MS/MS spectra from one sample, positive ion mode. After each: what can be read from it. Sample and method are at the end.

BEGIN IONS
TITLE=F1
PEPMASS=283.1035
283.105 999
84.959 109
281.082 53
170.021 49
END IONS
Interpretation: Ion formula probably C14H16N2NaO3+. This scan alone may not settle the call. Eluted at 1.9 min.

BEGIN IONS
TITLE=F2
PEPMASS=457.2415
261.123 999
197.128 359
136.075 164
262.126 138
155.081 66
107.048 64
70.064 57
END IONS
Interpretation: [M+H]+ of C24H32N4O5; a weak lead is Mabetailiamide, CC(C)C1NC(=O)C2CCCN2C(=O)C(Cc2ccc(O)cc2)NC(=O)C2CCCN2C1=O or something close to it. Likely class: Carboxylic acids and derivatives. Eluted at 1.9 min.
Chance of each structure for C24H32N4O5 [M+H]+: Mabetailiamide, CC(C)C1NC(=O)C2CCCN2C(=O)C(Cc2ccc(O)cc2)NC(=O)C2CCCN2C1=O 0.60; not listed 0.40
Peak formulas, by exact mass: 70.064: C4H8N+; 107.048: C7H7O+; 136.075: C8H10NO+; 155.081: C7H11N2O2+; 197.128: C10H17N2O2+; 261.123: C14H17N2O3+

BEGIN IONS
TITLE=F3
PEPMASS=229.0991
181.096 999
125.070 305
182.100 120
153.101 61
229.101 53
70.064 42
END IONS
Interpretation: [M+H]+ of C10H16N2O2S; a weak lead is cyclo(methionylpropyl), CSCCC1NC(=O)C2CCCN2C1=O or something close to it. Eluted at 2.8 min.
Chance of each structure for C10H16N2O2S [M+H]+: cyclo(methionylpropyl), CSCCC1NC(=O)C2CCCN2C1=O 0.60; not listed 0.40
Peak formulas, by exact mass: 70.064: C4H8N+; 125.070: C6H9N2O+; 153.101: C8H13N2O+ (C2H4OS lost); 181.096: C9H13N2O2+ (CH4S lost); 229.101: C10H17N2O2S+ (precursor)

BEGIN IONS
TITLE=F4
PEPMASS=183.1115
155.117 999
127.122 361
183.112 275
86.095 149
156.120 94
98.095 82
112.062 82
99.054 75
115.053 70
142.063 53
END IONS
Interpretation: C9H15N2O2+; most likely C9H14N2O2 as [M+H]+. No structure assigned. Eluted at 3.4 min.
Chance of each structure for C9H14N2O2 [M+H]+: Cyclo(dehydroala-Leu), C=C1NC(=O)C(CC(C)C)NC1=O 0.25; Brevibactin B, CC=C1NC(=O)C(C(C)C)NC1=O 0.04; not listed 0.71
Peak formulas, by exact mass: 86.095: C5H12N+ (C4H3NO2 lost); 98.095: C6H12N+ (C3H3NO2 lost); 99.054: C4H7N2O+ (C5H8O lost); 127.122: C7H15N2+ (C2O2 lost); 155.117: C8H15N2O+ (CO lost); 183.112: C9H15N2O2+ (precursor)

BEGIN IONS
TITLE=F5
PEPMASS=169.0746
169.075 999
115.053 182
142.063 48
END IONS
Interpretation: [M+H]+ of C11H8N2; best candidate, uncertain: Norharman, c1ccc2c(c1)[nH]c1cnccc12. Likely class: Indoles and derivatives. Eluted at 3.7 min.
Chance of each structure for C11H8N2 [M+H]+: Norharman, c1ccc2c(c1)[nH]c1cnccc12 0.54; 5-Carboline, c1ccc2c(c1)[nH]c1ccncc12 0.04; not listed 0.42
Peak formulas, by exact mass: 115.053: C9H7+ (C2H2N2 lost); 169.075: C11H9N2+ (precursor)

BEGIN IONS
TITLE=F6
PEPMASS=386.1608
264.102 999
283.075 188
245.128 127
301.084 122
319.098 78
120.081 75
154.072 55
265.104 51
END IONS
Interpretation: Candidate ion formulas, none certain: C21H25ClN3O2+, score 0.50. Small ions: 120.081 C8H10N+. Eluted at 4.5 min.

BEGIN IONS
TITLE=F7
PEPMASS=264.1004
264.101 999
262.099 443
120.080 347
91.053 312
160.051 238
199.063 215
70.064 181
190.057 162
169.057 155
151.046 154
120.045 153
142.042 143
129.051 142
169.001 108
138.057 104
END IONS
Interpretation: Small ions: 120.080 C8H10N+, 91.053 C7H7+, 70.064 C4H8N+. Eluted at 4.5 min.

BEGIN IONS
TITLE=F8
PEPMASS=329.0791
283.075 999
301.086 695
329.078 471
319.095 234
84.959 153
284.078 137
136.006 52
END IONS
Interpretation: Ion formula probably C21H13O4+. Eluted at 4.6 min.
Peak formulas, by exact mass: 283.075: C20H11O2+ (CH2O2 lost); 301.086: C20H13O3+ (CO lost); 329.078: C21H13O4+ (precursor)

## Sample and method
Organism or sample type: Burkholderia
Instrument: impact
Time: 24 h
Extract: ethyl acetate
Strain: Burkholderia dolosa AU0645
Medium: LB
Dataset: Burkholderia trimethoprim LB
Tags: Burkholderia, Trimethoprim
